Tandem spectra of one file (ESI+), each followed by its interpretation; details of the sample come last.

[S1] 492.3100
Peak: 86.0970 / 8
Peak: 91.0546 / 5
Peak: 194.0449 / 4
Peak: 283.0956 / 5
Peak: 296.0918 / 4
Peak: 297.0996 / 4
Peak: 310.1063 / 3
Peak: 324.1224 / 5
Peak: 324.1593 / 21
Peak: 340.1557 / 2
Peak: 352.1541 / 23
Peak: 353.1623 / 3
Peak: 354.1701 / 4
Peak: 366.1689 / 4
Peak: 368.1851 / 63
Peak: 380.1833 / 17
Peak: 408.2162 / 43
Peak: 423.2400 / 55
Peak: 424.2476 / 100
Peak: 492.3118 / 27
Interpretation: Small ions: 91.0546 C7H7+, 86.0970 C5H12N+. Candidate ion formulas, none certain: C24H47NO7P+, score 0.19. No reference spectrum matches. Retention 5.3 min.

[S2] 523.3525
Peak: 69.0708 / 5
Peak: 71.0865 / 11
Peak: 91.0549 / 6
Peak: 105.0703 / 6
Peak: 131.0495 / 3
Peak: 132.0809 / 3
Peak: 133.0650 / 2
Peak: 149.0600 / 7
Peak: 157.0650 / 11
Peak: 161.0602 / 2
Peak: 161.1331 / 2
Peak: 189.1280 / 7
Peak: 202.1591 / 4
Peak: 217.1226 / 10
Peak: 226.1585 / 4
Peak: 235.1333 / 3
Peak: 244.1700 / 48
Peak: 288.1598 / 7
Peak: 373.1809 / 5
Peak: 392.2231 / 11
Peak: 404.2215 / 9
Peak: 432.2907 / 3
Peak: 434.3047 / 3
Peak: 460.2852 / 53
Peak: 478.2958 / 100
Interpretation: Ion formula probably C32H47N2O4+. Estimated probability 0.57. Retention 5.3 min.
Annotated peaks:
  m/z 478.2958 C30H40NO4+ (C2H7N lost)
  m/z 460.2852 C30H38NO3+ (C2H9NO lost)
  m/z 392.2231 C25H30NO3+
  m/z 288.1598 C17H22NO3+
  m/z 244.1700 C16H22NO+
  m/z 217.1226 C14H17O2+
  m/z 189.1280 C13H17O+
  m/z 157.0650 C11H9O+
  m/z 149.0600 C9H9O2+
  m/z 105.0703 C8H9+
  m/z 91.0549 C7H7+
  m/z 71.0865 C5H11+
  m/z 69.0708 C5H9+

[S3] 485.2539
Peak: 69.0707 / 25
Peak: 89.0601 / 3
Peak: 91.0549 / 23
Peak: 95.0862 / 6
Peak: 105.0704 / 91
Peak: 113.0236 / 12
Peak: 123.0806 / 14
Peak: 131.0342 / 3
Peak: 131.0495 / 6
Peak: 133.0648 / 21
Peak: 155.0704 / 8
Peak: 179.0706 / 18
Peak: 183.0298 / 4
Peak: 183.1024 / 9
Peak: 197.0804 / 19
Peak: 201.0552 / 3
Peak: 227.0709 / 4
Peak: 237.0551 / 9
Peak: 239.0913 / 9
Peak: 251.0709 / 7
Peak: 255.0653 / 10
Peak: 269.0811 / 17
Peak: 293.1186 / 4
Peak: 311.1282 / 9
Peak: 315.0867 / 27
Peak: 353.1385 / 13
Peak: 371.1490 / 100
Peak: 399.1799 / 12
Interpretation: Ion formula probably C28H37O7+. Estimated probability 0.55. Retention 5.3 min.
Annotated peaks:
  m/z 371.1490 C21H23O6+
  m/z 353.1385 C21H21O5+
  m/z 315.0867 C17H15O6+
  m/z 311.1282 C19H19O4+
  m/z 269.0811 C16H13O4+
  m/z 255.0653 C15H11O4+
  m/z 251.0709 C16H11O3+
  m/z 237.0551 C15H9O3+
  m/z 183.1024 C10H15O3+
  m/z 179.0706 C10H11O3+
  m/z 155.0704 C8H11O3+
  m/z 133.0648 C9H9O+
  m/z 131.0495 C9H7O+
  m/z 123.0806 C8H11O+
  m/z 113.0236 C5H5O3+
  m/z 105.0704 C8H9+
  m/z 95.0862 C7H11+
  m/z 91.0549 C7H7+
  m/z 69.0707 C5H9+

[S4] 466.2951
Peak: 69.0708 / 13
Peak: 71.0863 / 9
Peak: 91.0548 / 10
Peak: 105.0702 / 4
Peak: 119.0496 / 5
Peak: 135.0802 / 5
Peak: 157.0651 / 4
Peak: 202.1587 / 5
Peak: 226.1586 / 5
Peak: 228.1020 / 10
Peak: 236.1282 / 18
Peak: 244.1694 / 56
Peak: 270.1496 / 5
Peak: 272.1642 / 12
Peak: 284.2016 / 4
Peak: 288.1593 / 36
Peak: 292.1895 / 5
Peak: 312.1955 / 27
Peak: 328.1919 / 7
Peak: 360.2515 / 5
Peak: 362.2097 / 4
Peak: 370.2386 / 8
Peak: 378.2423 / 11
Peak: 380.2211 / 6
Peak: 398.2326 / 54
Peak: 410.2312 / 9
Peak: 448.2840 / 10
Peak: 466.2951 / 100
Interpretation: Ion formula probably C29H40NO4+. Retention 5.3 min.

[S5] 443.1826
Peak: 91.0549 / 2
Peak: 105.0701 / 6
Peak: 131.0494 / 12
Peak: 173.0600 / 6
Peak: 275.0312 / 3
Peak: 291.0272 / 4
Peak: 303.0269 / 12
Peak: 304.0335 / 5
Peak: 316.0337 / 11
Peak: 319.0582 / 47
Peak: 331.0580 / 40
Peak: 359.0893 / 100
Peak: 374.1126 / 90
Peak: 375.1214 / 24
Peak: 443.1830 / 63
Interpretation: Ion formula probably C26H28NaO5+. Estimated probability 0.57. Retention 5.3 min.
Annotated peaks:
  m/z 443.1830 precursor
  m/z 375.1214 C21H20NaO5+ (C5H8 lost)
  m/z 374.1126 C21H19NaO5+•
  m/z 359.0893 C20H16NaO5+ (C6H12 lost)
  m/z 331.0580 C18H12NaO5+
  m/z 319.0582 C17H12NaO5+
  m/z 291.0272 C15H8NaO5+
  m/z 173.0600 C11H9O2+
  m/z 131.0494 C9H7O+
  m/z 105.0701 C8H9+

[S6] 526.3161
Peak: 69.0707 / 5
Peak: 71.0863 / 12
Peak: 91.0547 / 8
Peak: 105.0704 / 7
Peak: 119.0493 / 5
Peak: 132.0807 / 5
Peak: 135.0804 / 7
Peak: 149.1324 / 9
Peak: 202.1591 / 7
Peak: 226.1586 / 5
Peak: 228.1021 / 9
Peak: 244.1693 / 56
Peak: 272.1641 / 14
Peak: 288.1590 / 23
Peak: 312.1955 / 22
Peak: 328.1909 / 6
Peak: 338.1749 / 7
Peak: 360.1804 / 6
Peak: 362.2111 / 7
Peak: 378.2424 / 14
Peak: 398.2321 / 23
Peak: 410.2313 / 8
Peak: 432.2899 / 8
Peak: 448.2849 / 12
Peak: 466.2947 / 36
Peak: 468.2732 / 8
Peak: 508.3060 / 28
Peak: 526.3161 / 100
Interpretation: Small ions: 149.1324 C11H17+, 132.0807 C9H10N+, 105.0704 C8H9+, 91.0547 C7H7+, 71.0863 C5H11+, 69.0707 C5H9+. No formula scored well. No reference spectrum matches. Retention 5.3 min.

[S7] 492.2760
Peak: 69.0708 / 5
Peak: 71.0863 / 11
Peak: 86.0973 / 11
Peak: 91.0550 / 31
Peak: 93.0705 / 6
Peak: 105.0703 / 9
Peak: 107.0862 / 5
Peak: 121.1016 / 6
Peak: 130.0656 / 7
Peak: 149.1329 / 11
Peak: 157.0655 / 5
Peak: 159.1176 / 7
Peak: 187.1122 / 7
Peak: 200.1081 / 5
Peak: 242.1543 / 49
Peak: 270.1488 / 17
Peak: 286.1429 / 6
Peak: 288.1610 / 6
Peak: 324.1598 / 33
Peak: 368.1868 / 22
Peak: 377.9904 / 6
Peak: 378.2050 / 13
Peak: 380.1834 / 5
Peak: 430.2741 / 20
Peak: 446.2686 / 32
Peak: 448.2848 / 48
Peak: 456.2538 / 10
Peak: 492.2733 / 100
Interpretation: Small ions: 159.1176 C12H15+, 149.1329 C11H17+, 130.0656 C9H8N+, 121.1016 C9H13+, 107.0862 C8H11+, 105.0703 C8H9+, 93.0705 C7H9+, 91.0550 C7H7+, 86.0973 C5H12N+, 71.0863 C5H11+, 69.0708 C5H9+. Candidate ion formulas, none certain: C30H38NO5+, score 0.22. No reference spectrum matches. Retention 5.4 min.

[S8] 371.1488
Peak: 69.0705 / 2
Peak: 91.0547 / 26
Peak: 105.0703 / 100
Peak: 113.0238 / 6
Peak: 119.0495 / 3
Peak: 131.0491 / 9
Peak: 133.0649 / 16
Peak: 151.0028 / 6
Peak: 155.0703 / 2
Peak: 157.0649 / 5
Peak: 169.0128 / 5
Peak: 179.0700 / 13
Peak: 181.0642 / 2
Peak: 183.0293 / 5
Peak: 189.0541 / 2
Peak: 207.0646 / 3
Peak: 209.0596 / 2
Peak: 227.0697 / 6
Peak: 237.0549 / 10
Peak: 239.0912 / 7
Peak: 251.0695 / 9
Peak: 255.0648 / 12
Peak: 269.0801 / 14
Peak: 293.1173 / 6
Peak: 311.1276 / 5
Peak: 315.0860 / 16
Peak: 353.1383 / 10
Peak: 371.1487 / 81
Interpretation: Ion formula probably C21H23O6+. Estimated probability 0.81. Retention 5.4 min.
Annotated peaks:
  m/z 371.1487 precursor
  m/z 353.1383 C21H21O5+ (H2O lost)
  m/z 293.1173 C19H17O3+ (C2H6O3 lost)
  m/z 237.0549 C15H9O3+
  m/z 183.0293 C8H7O5+
  m/z 179.0700 C10H11O3+
  m/z 169.0128 C7H5O5+
  m/z 157.0649 C11H9O+
  m/z 133.0649 C9H9O+
  m/z 131.0491 C9H7O+
  m/z 113.0238 C5H5O3+
  m/z 105.0703 C8H9+
  m/z 91.0547 C7H7+

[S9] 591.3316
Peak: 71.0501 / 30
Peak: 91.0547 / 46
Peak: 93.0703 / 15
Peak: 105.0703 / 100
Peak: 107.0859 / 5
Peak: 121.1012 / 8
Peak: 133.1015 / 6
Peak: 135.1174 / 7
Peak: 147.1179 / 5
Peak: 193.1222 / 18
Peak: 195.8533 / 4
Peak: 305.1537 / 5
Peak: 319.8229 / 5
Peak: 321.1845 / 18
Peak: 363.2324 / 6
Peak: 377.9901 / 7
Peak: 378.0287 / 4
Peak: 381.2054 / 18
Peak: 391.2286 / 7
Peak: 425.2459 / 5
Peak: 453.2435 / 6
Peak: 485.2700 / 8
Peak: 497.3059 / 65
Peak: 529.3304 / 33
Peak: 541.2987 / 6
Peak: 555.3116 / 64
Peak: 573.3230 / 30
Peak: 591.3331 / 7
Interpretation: Ion formula probably C36H47O7+. Estimated probability 0.77. Retention 5.4 min.
Annotated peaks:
  m/z 591.3331 precursor
  m/z 573.3230 C36H45O6+ (H2O lost)
  m/z 555.3116 C36H43O5+ (2 H2O lost)
  m/z 541.2987 C35H41O5+ (CH6O2 lost)
  m/z 497.3059 C34H41O3+ (C2H6O4 lost)
  m/z 485.2700 C32H37O4+
  m/z 391.2286 C26H31O3+
  m/z 363.2324 C25H31O2+
  m/z 305.1537 C21H21O2+
  m/z 193.1222 C12H17O2+
  m/z 147.1179 C11H15+
  m/z 135.1174 C10H15+
  m/z 133.1015 C10H13+
  m/z 121.1012 C9H13+
  m/z 107.0859 C8H11+
  m/z 105.0703 C8H9+
  m/z 93.0703 C7H9+
  m/z 91.0547 C7H7+
  m/z 71.0501 C4H7O+

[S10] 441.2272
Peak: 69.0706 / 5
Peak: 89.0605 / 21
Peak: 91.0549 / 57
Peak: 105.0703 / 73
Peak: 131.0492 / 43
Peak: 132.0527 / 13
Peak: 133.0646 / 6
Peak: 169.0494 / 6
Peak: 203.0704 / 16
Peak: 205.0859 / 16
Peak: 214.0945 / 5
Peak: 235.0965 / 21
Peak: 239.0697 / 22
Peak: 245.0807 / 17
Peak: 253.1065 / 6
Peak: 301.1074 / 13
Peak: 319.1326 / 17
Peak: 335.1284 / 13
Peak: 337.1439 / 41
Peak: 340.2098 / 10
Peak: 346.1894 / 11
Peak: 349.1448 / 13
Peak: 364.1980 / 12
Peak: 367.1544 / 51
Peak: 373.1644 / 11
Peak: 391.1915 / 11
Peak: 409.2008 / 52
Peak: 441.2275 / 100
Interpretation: Likely formula C26H32O6 ([M+H]+, ion C26H33O6+). Estimated probability 0.83. Retention 5.4 min.
Annotated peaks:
  m/z 441.2275 precursor
  m/z 391.1915 C25H27O4+ (CH6O2 lost)
  m/z 367.1544 C22H23O5+ (C4H10O lost)
  m/z 337.1439 C21H21O4+
  m/z 301.1074 C17H17O5+
  m/z 235.0965 C13H15O4+
  m/z 205.0859 C12H13O3+
  m/z 203.0704 C12H11O3+
  m/z 169.0494 C8H9O4+
  m/z 133.0646 C9H9O+
  m/z 131.0492 C9H7O+
  m/z 105.0703 C8H9+
  m/z 91.0549 C7H7+
  m/z 69.0706 C5H9+

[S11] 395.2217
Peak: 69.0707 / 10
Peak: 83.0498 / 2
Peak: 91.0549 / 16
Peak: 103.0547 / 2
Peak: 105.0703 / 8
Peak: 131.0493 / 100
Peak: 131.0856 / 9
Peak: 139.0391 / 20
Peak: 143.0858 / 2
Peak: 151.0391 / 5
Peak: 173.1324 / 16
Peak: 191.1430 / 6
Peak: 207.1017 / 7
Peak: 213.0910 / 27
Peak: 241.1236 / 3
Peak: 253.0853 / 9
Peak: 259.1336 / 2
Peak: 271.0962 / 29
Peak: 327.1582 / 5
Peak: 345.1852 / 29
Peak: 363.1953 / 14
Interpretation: Ion formula probably C25H31O4+. Estimated probability 0.81. Retention 5.4 min.
Candidates, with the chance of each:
  COC1C(OC(=O)C=Cc2ccccc2)CCC2(CO2)C1C1(C)OC1CC=C(C)C as [M+H-H2O]+ 0.20
  Linderatin, CC1=CC(c2c(O)cc(O)c(C(=O)CCc3ccccc3)c2O)C(C(C)C)CC1 as [M+H]+ 0.07
  CC(C)=CCCC(C)=CCc1c(O)cc(CCc2ccccc2)c(C(=O)O)c1O as [M+H]+ 0.04
  none of these 0.69
Annotated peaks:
  m/z 345.1852 C24H25O2+ (CH6O2 lost)
  m/z 213.0910 C14H13O2+
  m/z 207.1017 C12H15O3+
  m/z 191.1430 C13H19O+
  m/z 173.1324 C13H17+
  m/z 151.0391 C8H7O3+
  m/z 139.0391 C7H7O3+
  m/z 131.0856 C10H11+
  m/z 131.0493 C9H7O+
  m/z 105.0703 C8H9+
  m/z 91.0549 C7H7+
  m/z 69.0707 C5H9+

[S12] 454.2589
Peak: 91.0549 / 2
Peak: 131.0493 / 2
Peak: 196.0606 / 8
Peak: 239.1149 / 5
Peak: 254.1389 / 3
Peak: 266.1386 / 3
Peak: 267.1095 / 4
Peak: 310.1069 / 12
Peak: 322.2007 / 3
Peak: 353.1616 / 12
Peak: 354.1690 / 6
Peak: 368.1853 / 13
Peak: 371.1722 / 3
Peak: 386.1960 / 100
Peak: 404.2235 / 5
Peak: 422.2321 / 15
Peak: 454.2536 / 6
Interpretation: Ion formula probably C27H36NO5+. Retention 5.4 min.

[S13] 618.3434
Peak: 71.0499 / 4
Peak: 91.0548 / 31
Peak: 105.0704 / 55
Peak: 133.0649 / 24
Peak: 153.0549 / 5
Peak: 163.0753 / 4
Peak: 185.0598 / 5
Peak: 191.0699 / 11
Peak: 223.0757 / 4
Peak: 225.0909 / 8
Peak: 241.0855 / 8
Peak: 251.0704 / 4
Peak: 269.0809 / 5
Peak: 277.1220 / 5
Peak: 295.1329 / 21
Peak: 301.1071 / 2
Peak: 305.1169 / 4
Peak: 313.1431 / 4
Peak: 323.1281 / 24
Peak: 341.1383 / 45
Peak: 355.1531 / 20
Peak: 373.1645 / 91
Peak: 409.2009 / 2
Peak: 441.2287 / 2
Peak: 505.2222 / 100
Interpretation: Small ions: 105.0704 C8H9+, 91.0548 C7H7+. No formula scored well. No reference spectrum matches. Retention 5.5 min.

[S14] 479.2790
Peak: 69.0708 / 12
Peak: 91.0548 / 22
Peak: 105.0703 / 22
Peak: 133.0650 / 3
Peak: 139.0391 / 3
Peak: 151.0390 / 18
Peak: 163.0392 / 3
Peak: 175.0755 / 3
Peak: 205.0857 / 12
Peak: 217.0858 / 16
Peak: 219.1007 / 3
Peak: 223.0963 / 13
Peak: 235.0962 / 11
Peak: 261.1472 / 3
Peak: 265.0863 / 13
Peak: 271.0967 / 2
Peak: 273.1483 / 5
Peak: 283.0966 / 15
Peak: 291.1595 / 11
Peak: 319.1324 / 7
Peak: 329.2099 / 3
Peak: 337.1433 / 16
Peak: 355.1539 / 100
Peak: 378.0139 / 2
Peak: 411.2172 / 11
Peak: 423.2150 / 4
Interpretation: Likely formula C30H38O5 ([M+H]+, ion C30H39O5+). Retention 5.5 min.

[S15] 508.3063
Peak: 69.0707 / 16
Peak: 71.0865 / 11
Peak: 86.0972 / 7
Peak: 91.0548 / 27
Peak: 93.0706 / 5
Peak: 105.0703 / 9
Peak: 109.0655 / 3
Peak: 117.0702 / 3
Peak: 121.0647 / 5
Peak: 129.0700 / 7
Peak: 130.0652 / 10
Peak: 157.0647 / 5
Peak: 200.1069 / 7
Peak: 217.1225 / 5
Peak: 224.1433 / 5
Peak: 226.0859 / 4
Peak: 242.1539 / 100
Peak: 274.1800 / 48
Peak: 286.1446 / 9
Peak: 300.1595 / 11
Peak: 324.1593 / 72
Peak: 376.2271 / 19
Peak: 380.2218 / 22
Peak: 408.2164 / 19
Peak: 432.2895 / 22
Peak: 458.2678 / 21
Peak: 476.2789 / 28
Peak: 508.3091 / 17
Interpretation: Ion formula probably C31H42NO5+. A better scan would help confirm this. Retention 5.5 min.

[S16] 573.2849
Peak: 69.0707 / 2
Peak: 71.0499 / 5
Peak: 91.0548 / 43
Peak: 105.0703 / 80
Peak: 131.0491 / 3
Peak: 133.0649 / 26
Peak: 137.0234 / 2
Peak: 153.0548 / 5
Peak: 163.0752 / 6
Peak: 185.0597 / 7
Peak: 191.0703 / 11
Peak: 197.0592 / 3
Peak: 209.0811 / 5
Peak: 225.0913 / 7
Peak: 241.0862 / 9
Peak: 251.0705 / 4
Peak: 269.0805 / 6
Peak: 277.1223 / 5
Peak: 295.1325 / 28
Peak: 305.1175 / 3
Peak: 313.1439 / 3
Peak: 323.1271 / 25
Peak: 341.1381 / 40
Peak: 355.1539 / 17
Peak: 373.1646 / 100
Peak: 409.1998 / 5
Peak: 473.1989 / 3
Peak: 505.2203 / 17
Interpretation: Small ions: 105.0703 C8H9+, 91.0548 C7H7+. No formula scored well. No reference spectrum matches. Retention 5.5 min.

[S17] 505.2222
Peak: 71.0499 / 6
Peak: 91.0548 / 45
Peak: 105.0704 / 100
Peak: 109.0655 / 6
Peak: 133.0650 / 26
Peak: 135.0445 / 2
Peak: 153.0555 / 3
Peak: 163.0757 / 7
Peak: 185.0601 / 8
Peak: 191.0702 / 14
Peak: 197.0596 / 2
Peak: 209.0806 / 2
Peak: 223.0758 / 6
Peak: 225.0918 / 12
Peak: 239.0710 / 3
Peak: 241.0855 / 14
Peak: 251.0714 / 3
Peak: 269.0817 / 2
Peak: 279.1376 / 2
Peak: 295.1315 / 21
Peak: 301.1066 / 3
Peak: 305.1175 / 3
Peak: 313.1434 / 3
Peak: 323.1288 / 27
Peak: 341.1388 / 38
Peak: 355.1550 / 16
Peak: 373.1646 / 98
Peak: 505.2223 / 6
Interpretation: Small ions: 109.0655 C7H9O+, 105.0704 C8H9+, 91.0548 C7H7+, 71.0499 C4H7O+. No formula scored well. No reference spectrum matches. Retention 5.5 min.

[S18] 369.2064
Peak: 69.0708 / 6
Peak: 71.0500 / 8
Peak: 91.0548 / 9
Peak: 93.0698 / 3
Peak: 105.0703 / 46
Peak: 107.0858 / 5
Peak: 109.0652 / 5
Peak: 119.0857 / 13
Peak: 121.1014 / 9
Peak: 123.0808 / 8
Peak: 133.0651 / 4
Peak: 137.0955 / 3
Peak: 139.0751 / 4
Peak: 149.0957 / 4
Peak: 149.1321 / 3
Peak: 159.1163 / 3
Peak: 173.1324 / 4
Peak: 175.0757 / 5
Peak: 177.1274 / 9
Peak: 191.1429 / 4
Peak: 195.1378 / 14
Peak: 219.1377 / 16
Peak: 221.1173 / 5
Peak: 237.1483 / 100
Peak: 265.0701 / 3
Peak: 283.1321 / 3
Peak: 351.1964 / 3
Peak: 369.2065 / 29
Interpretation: Ion formula probably C23H29O4+. Retention 5.5 min.

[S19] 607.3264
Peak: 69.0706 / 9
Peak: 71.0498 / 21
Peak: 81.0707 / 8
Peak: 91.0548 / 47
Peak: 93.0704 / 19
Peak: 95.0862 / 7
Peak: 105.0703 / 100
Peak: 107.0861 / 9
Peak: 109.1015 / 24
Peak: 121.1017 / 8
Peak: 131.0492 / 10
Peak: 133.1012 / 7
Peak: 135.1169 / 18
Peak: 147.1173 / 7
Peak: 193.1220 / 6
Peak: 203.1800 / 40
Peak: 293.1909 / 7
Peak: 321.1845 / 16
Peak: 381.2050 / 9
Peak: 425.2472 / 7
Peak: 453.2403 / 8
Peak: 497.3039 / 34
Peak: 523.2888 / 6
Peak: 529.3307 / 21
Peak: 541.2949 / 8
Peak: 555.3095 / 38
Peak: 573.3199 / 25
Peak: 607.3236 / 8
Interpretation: Small ions: 147.1173 C11H15+, 135.1169 C10H15+, 133.1012 C10H13+, 121.1017 C9H13+, 109.1015 C8H13+, 107.0861 C8H11+, 105.0703 C8H9+, 95.0862 C7H11+, 93.0704 C7H9+, 91.0548 C7H7+, 81.0707 C6H9+, 71.0498 C4H7O+, 69.0706 C5H9+. No formula scored well. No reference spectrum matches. Retention 5.5 min.

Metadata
Organism or sample type: Secamone ligustrifolia
MS platform: Q Exactive
Preparation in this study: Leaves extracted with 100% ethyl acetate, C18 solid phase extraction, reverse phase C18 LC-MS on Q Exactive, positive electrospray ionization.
Material: leaves
Extract: ethyl acetate (100%)
Method: Q Exactive, reverse phase C18, ESI positive
Study: sdiv ecometabolomics toydataset
